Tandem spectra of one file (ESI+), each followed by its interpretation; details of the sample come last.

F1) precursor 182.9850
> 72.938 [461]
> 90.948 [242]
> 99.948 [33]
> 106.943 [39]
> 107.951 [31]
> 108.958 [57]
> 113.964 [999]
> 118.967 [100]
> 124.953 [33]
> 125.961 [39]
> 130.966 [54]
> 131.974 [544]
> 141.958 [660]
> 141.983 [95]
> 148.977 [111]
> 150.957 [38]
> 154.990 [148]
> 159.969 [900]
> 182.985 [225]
Reads as inorganic or metal-containing ion. Estimated probability 0.80. Eluted at 706 s.

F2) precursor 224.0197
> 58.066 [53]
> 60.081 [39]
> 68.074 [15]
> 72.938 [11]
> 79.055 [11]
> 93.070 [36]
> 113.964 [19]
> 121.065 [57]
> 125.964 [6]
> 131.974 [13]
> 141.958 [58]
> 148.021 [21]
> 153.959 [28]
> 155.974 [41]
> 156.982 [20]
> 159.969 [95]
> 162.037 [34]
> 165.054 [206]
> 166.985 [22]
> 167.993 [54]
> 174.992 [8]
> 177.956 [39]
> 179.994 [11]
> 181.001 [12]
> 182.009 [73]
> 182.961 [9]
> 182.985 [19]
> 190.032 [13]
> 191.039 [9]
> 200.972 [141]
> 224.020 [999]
Ion formula C10H10NOS2+; adduct and structure open. Eluted at 706 s.

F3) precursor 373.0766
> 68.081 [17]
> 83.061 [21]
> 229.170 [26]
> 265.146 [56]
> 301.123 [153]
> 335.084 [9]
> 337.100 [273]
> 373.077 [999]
Precursor loses HCl to 337.100. Low-mass fragments fit 83.061 C4H7N2+. Eluted at 709 s.

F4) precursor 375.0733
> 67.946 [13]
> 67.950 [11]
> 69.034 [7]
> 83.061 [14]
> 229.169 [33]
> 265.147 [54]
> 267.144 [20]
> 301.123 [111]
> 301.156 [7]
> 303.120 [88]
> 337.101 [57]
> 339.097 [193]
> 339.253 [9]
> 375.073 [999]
Precursor loses HCl to 339.097. Low-mass fragments fit 83.061 C4H7N2+. Eluted at 717 s.

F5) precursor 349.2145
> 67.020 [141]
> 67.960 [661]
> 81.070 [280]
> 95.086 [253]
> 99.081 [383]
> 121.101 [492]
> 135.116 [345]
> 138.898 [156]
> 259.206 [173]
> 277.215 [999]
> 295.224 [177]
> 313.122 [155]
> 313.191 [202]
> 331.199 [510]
Low-mass fragments fit 121.101 C9H13+, 99.081 C6H11O+, 95.086 C7H11+, 81.070 C6H9+. Eluted at 718 s.

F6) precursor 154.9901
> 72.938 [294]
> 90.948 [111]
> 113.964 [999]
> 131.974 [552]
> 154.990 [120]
Reads as inorganic or metal-containing ion. Estimated probability 0.80. Eluted at 720 s.

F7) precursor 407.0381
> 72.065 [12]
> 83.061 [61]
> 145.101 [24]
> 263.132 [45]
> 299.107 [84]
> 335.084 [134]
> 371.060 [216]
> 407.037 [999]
Low-mass fragments fit 145.101 C11H13+, 83.061 C4H7N2+. Eluted at 722 s.

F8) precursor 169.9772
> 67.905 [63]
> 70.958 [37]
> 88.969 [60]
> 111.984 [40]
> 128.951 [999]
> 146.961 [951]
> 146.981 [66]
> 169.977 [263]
Reads as inorganic or metal-containing ion. Estimated probability 0.80. Eluted at 724 s.

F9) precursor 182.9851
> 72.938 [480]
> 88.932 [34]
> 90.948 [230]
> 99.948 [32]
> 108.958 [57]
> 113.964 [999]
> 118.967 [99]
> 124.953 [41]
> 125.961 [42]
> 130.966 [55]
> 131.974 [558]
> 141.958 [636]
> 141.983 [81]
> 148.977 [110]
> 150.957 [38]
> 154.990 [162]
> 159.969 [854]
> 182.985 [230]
Reads as inorganic or metal-containing ion. Estimated probability 0.80. Eluted at 728 s.

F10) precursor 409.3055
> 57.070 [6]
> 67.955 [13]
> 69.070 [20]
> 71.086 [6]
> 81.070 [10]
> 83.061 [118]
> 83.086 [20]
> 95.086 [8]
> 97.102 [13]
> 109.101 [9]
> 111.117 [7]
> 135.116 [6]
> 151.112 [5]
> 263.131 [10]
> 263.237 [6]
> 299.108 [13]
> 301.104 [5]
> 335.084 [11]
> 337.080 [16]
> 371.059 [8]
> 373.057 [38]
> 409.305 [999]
Low-mass fragments fit 135.116 C10H15+, 111.117 C8H15+, 109.101 C8H13+, 95.086 C7H11+, 83.086 C6H11+, 83.061 C4H7N2+, 81.070 C6H9+. Eluted at 728 s.

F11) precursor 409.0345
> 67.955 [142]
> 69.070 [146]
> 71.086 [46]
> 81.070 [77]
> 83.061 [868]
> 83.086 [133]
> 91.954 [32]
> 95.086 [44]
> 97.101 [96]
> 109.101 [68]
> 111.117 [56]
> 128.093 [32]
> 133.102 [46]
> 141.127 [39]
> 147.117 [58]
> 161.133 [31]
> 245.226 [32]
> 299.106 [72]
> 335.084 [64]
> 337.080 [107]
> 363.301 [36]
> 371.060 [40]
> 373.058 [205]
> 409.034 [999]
Formula candidates: C18H15Cl2N2O5+, score 0.26. Precursor loses HCl to 373.058. Low-mass fragments fit 147.117 C11H15+, 111.117 C8H15+, 109.101 C8H13+, 97.101 C7H13+, 83.086 C6H11+, 83.061 C4H7N2+, 81.070 C6H9+, 71.086 C5H11+. Eluted at 729 s.

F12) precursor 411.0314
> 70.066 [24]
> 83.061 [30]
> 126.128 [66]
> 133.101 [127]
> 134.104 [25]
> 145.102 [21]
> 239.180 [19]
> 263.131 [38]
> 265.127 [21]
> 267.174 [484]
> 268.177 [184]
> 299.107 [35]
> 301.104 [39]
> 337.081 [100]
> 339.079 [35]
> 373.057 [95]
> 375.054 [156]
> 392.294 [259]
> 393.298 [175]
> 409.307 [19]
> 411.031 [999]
Precursor loses HCl to 375.054. Low-mass fragments fit 133.101 C10H13+, 126.128 C8H16N+, 83.061 C4H7N2+. Eluted at 732 s.

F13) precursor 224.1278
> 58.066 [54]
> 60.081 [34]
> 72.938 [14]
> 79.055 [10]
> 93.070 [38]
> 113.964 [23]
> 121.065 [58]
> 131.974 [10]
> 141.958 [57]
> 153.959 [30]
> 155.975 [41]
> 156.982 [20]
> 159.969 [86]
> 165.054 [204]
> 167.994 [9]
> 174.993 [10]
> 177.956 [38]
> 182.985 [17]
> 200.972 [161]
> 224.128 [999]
Best ion formula, uncertain: C12H18NO3+. Eluted at 738 s.

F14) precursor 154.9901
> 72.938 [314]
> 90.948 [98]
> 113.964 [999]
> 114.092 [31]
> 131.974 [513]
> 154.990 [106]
Reads as inorganic or metal-containing ion. Estimated probability 0.80. Eluted at 742 s.

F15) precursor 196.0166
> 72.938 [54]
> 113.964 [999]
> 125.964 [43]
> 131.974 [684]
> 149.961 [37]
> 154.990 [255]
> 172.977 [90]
Reads as inorganic or metal-containing ion. Estimated probability 0.80. Eluted at 748 s.

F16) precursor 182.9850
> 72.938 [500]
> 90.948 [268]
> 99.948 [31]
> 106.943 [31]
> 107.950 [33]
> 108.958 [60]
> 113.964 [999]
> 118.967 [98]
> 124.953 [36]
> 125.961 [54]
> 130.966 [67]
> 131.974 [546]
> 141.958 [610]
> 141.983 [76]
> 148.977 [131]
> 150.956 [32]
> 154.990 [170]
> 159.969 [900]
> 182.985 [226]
Reads as inorganic or metal-containing ion. Estimated probability 0.80. Eluted at 750 s.

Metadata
Sample origin: Solanum swartzianum
Mass spectrometer: Q Exactive Plus
Preparation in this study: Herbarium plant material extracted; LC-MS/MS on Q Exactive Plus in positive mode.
Material: herbarium plant specimen
Method: positive mode, Q Exactive Plus
Data set: RFA Herbarium Solanum samples 2018
Tags: Solanum, Herbarium
